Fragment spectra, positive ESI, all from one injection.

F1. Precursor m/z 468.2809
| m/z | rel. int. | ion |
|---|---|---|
| 85.029 | 5 | C4H5O2+ |
| 87.044 | 13 | C4H7O2+ |
| 97.029 | 24 | C5H5O2+ |
| 99.044 | 28 | C5H7O2+ |
| 101.060 | 67 | C5H9O2+ |
| 109.101 | 67 | C8H13+ |
| 111.045 | 4 | C6H7O2+ |
| 113.060 | 8 | C6H9O2+ |
| 119.071 | 3 |  |
| 127.112 | 71 | C8H15O+ |
| 129.055 | 100 | C6H9O3+ |
| 131.070 | 11 | C6H11O3+ |
| 139.039 | 8 | C7H7O3+ |
| 143.071 | 4 | C7H11O3+ |
| 161.081 | 36 | C7H13O4+ |
| 163.039 | 4 | C9H7O3+ |
| 171.065 | 20 | C8H11O4+ |
| 176.939 | 4 |  |
| 203.091 | 16 | C9H15O5+ |
| 242.805 | 4 |  |
| 257.103 | 5 | C12H17O6+ |
| 296.841 | 4 |  |
Interpretation: Ion formula probably C21H42NO10+. (p = 0.73). Eluted at 3.2 min.

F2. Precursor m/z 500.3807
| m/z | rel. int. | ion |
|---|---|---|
| 87.044 | 4 |  |
| 92.980 | 2 |  |
| 99.081 | 6 | C6H11O+ |
| 101.096 | 3 |  |
| 115.076 | 9 | C6H11O2+ |
| 117.091 | 100 | C6H13O2+ |
| 156.171 | 3 |  |
| 158.810 | 2 |  |
| 175.133 | 44 | C9H19O3+ |
| 233.175 | 10 | C12H25O4+ |
| 291.218 | 2 |  |
| 483.352 | 4 |  |
Interpretation: [M+NH4]+ of C24H50O9, probably PPG (8), CC(O)COC(C)COC(C)COC(C)COC(C)COC(C)COC(C)COC(C)CO. (p = 0.77). Eluted at 3.7 min.
Candidates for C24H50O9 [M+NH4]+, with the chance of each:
PPG (8), CC(O)COC(C)COC(C)COC(C)COC(C)COC(C)COC(C)COC(C)CO, p=0.77
OCCCOCCCOCCCOCCCOCCCOCCCOCCCOCCCO, p=0.05
CC(O)COC(C)COC(C)COC(C)COCC(C)OCC(C)OCC(C)OCC(C)O, p=0.04
none of these, p=0.14

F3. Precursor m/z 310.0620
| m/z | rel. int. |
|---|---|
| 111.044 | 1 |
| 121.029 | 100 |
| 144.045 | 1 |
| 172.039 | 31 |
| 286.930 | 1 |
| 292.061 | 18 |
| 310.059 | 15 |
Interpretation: Formula candidates: C16H9FN3O3+ 0.10. Eluted at 3.3 min.

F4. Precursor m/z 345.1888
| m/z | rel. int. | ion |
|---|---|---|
| 118.132 | 2 |  |
| 121.100 | 2 |  |
| 163.073 | 44 | C6H7N6+ |
| 177.088 | 100 | C7H9N6+ |
| 183.963 | 2 |  |
| 207.099 | 50 |  |
| 239.125 | 4 | C9H15N6O2+ |
| 253.140 | 3 |  |
| 269.136 | 6 | C10H17N6O3+ (loss of C3H8O2) |
| 283.153 | 2 |  |
Interpretation: Ion formula probably C13H25N6O5+. Another ion of the same compound would help confirm this. (p = 0.75). Eluted at 3.1 min.

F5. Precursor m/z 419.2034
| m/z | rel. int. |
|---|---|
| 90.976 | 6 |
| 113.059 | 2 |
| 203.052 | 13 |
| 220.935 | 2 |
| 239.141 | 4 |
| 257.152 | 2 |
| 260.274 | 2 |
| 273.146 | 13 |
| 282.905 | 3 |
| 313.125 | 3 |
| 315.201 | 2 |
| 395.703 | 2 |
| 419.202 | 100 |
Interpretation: Precursor loses C6H10O4 to 273.146, C6H12O6 to 239.141. Eluted at 3.3 min.

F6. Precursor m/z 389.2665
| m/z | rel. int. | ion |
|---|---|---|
| 111.092 | 10 | C6H11N2+ |
| 126.091 | 2 |  |
| 151.087 | 3 |  |
| 168.113 | 17 | C8H14N3O+ |
| 177.088 | 23 | C7H9N6+ |
| 180.114 | 3 |  |
| 182.129 | 6 | C9H16N3O+ |
| 190.133 | 3 |  |
| 192.114 | 2 |  |
| 207.099 | 12 | C8H11N6O+ |
| 208.145 | 4 |  |
| 222.160 | 96 | C12H20N3O+ |
| 264.182 | 6 | C13H22N5O+ |
| 272.069 | 3 |  |
| 283.152 | 2 |  |
| 301.119 | 5 |  |
| 334.183 | 2 |  |
| 357.108 | 2 |  |
| 389.267 | 100 | precursor |
Interpretation: Ion formula probably C20H33N6O2+. (p = 0.65). Eluted at 3.6 min.

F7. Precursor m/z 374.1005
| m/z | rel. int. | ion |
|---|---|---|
| 91.905 | 2 |  |
| 137.060 | 13 | C8H9O2+ |
| 159.042 | 100 | C8H8NaO2+ |
| 172.994 | 2 |  |
| 217.917 | 2 |  |
| 222.016 | 86 |  |
| 237.040 | 87 | C12H8NNaO3+• |
| 238.049 | 19 | C12H9NNaO3+ |
| 340.804 | 2 |  |
| 374.100 | 7 | precursor |
Interpretation: Ion formula probably C20H17NNaO5+. (p = 0.67). Eluted at 3.4 min.

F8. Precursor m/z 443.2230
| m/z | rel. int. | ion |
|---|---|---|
| 157.812 | 2 |  |
| 177.088 | 12 |  |
| 207.098 | 6 |  |
| 351.175 | 3 | C13H24N6NaO4+ (loss of C3H8O3) |
| 381.186 | 21 | C14H26N6NaO5+ (loss of C2H6O2) |
| 383.201 | 6 | C14H28N6NaO5+ (loss of C2H4O2) |
| 413.211 | 13 | C15H30N6NaO6+ (loss of CH2O) |
| 443.223 | 100 | precursor |
Interpretation: Tentatively COCOCN(COC)c1nc(N(COC)COC)nc(N(COC)COC)n1 or a related isomer (C16H32N6O7, [M+Na]+). (p = 0.51). Eluted at 3.6 min.
Candidates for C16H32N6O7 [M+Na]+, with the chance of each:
COCOCN(COC)c1nc(N(COC)COC)nc(N(COC)COC)n1, p=0.27
COCN(COC)c1nc(N(COC)COC)nc(N(COC)COCCO)n1 (in silico), p=0.12
none of these, p=0.61

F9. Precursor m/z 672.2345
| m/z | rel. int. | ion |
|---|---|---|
| 121.029 | 3 |  |
| 137.060 | 100 | C8H9O2+ |
| 157.058 | 2 |  |
| 371.122 | 2 |  |
| 372.126 | 9 |  |
| 373.134 | 8 | C13H25O12+ |
| 388.119 | 4 |  |
| 389.115 | 5 |  |
| 401.130 | 3 |  |
| 403.146 | 5 | C14H27O13+ |
| 416.141 | 5 | C14H26NO13+ |
| 417.124 | 5 | C14H25O14+ |
| 423.320 | 2 |  |
| 431.137 | 4 |  |
| 448.164 | 21 |  |
| 476.159 | 4 |  |
| 504.157 | 4 |  |
| 536.182 | 11 | C18H34NO17+ |
Interpretation: Ion formula probably C26H42NO19+. (p = 0.63). Eluted at 3.5 min.

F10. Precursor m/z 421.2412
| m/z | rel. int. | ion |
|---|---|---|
| 177.088 | 100 | C7H9N6+ |
| 193.120 | 2 |  |
| 207.099 | 75 | C8H11N6O+ |
| 223.130 | 1 |  |
| 253.141 | 5 | C9H21N2O6+ |
| 283.152 | 35 |  |
| 301.163 | 6 | C11H21N6O4+ |
| 329.193 | 5 | C13H25N6O4+ (loss of C3H8O3) |
| 359.204 | 1 |  |
| 377.215 | 2 |  |
Interpretation: [M+H]+ of C16H32N6O7, probably COCOCN(COC)c1nc(N(COC)COC)nc(N(COC)COC)n1. (p = 0.76). Eluted at 3.6 min.
Candidates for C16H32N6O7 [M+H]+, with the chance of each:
COCOCN(COC)c1nc(N(COC)COC)nc(N(COC)COC)n1, p=0.76
none of these, p=0.24

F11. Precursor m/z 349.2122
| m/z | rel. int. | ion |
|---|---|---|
| 139.175 | 1 |  |
| 164.071 | 2 |  |
| 215.118 | 12 | C13H15N2O+ |
| 216.126 | 3 |  |
| 256.156 | 2 |  |
| 257.165 | 12 | C16H21N2O+ (loss of C3H8O3) |
| 272.843 | 1 |  |
| 285.127 | 2 |  |
| 285.160 | 32 | C17H21N2O2+ (loss of C2H8O2) |
| 317.186 | 100 | C18H25N2O3+ (loss of CH4O) |
| 338.755 | 1 |  |
| 349.207 | 19 |  |
Interpretation: Likely formula C19H28N2O4 ([M+H]+, ion C19H29N2O4+). (p = 0.86). Eluted at 3.2 min.

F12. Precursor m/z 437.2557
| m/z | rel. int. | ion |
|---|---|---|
| 81.070 | 15 | C6H9+ |
| 85.029 | 32 | C4H5O2+ |
| 95.086 | 14 | C7H11+ |
| 97.028 | 8 | C5H5O2+ |
| 105.070 | 11 | C8H9+ |
| 107.085 | 40 | C8H11+ |
| 109.065 | 100 | C7H9O+ |
| 121.101 | 11 | C9H13+ |
| 123.117 | 13 | C9H15+ |
| 125.096 | 13 | C8H13O+ |
| 127.039 | 13 | C6H7O3+ |
| 131.086 | 9 | C10H11+ |
| 133.101 | 16 | C10H13+ |
| 135.080 | 23 | C9H11O+ |
| 143.086 | 13 | C11H11+ |
| 145.050 | 14 | C6H9O4+ |
| 145.101 | 16 | C11H13+ |
| 157.101 | 38 | C12H13+ |
| 159.117 | 26 | C12H15+ |
| 171.117 | 12 | C13H15+ |
| 173.133 | 12 | C13H17+ |
| 175.111 | 10 | C12H15O+ |
| 183.118 | 11 | C14H15+ |
| 199.148 | 19 | C15H19+ |
| 201.127 | 17 | C14H17O+ |
| 215.089 | 13 |  |
| 257.189 | 10 |  |
| 437.251 | 11 | precursor |
Interpretation: Likely formula C24H36O7 ([M+H]+, ion C24H37O7+). (p = 0.81). Eluted at 3.7 min.

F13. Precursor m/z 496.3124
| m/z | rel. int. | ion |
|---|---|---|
| 87.044 | 16 | C4H7O2+ |
| 91.905 | 6 |  |
| 97.028 | 14 | C5H5O2+ |
| 99.044 | 25 | C5H7O2+ |
| 101.060 | 62 | C5H9O2+ |
| 109.101 | 80 | C8H13+ |
| 113.060 | 6 | C6H9O2+ |
| 127.112 | 60 | C8H15O+ |
| 129.055 | 100 | C6H9O3+ |
| 131.070 | 13 | C6H11O3+ |
| 140.886 | 6 |  |
| 161.081 | 38 | C7H13O4+ |
| 171.065 | 11 | C8H11O4+ |
| 192.123 | 8 | C8H18NO4+ |
| 203.092 | 13 | C9H15O5+ |
| 231.286 | 7 |  |
| 245.911 | 7 |  |
| 257.102 | 12 | C12H17O6+ |
| 274.039 | 6 |  |
| 289.128 | 8 |  |
| 352.194 | 7 |  |
| 489.684 | 7 |  |
Interpretation: Ion formula probably C23H46NO10+. (p = 0.73). Eluted at 3.2 min.

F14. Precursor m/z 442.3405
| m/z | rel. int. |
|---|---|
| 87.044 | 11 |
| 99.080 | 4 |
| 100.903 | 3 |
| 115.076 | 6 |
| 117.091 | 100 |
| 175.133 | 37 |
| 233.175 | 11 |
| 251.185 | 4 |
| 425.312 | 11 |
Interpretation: Fragments with one fitting formula: 117.091 C6H13O2+, 115.076 C6H11O2+, 87.044 C4H7O2+. Eluted at 3.5 min.

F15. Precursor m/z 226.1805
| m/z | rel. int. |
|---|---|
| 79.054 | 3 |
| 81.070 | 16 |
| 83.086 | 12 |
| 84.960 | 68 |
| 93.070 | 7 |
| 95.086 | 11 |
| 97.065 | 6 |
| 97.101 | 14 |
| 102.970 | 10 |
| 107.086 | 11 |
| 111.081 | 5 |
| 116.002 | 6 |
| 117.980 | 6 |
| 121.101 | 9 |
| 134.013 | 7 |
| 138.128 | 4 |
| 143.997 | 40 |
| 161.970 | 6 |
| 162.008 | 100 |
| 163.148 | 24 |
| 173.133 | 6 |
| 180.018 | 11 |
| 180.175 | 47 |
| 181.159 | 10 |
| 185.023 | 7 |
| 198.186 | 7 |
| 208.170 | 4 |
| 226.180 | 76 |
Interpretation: Ion formula probably C13H24NO2+. Much of the strong signal is not assigned to this ion. Eluted at 3.6 min.

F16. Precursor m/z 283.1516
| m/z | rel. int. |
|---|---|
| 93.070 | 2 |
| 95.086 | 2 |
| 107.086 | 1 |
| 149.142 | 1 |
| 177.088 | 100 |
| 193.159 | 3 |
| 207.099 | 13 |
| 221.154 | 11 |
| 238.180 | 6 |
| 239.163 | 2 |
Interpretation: Formula candidates: C13H24NaO5+ 0.09. Eluted at 3.5 min.

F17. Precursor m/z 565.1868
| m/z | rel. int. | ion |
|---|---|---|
| 107.049 | 8 | C7H7O+ |
| 121.029 | 4 |  |
| 123.044 | 5 | C7H7O2+ |
| 131.050 | 6 | C9H7O+ |
| 137.060 | 10 | C8H9O2+ |
| 151.039 | 14 | C8H7O3+ |
| 161.060 | 17 | C10H9O2+ |
| 229.085 | 20 |  |
| 249.056 | 11 | C16H9O3+ |
| 255.102 | 10 | C16H15O3+ |
| 264.078 | 100 | C17H12O3+• |
| 271.096 | 8 | C16H15O4+ |
| 279.066 | 14 | C17H11O4+ |
| 281.116 | 7 |  |
| 285.112 | 67 | C17H17O4+ |
| 293.080 | 9 | C18H13O4+ |
| 295.095 | 20 |  |
| 297.076 | 12 | C17H13O5+ |
| 353.941 | 4 |  |
| 409.108 | 9 | C26H17O5+ |
| 538.280 | 4 |  |
Interpretation: Ion formula probably C34H29O8+. (p = 0.51). Eluted at 3.3 min.

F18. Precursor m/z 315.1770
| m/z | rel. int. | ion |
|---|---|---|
| 105.034 | 9 | C7H5O+ |
| 128.853 | 2 |  |
| 149.060 | 51 |  |
| 163.073 | 100 | C6H7N6+ |
| 177.088 | 52 |  |
| 186.966 | 2 |  |
| 193.119 | 2 |  |
| 201.955 | 2 |  |
| 207.099 | 17 |  |
| 209.115 | 6 | C8H13N6O+ |
| 230.046 | 2 |  |
| 232.928 | 5 |  |
| 239.125 | 10 | C9H15N6O2+ (loss of C3H8O2) |
| 250.939 | 3 |  |
Interpretation: Ion formula probably C12H23N6O4+. Another ion of the same compound would help confirm this. (p = 0.56). Eluted at 3.1 min.

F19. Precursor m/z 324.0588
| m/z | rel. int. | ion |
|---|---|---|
| 115.076 | 5 | C6H11O2+ |
| 232.930 | 3 |  |
| 235.994 | 9 | C9H6N3OS2+ (loss of C3H8N2O) |
| 247.995 | 33 | C10H6N3OS2+ (loss of C2H8N2O) |
| 250.938 | 1 |  |
| 265.022 | 100 | C10H9N4OS2+ (loss of C2H5NO) |
| 282.906 | 2 |  |
| 300.914 | 1 |  |
| 307.032 | 54 | C12H11N4O2S2+ (loss of NH3) |
Interpretation: Ion formula probably C12H14N5O2S2+. (p = 0.52). Eluted at 3.0 min.
Candidates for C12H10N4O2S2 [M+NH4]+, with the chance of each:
CC(=O)Nc1nc2cc3sc(NC(C)=O)nc3cc2s1, p=0.11
none of these, p=0.89

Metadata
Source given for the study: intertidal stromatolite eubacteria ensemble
Mass spectrometer: Q Exactive
Preparation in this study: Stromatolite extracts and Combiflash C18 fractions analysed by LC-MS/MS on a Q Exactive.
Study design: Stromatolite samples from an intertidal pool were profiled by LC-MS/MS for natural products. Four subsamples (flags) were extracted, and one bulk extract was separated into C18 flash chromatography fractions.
Setting: intertidal pool
Data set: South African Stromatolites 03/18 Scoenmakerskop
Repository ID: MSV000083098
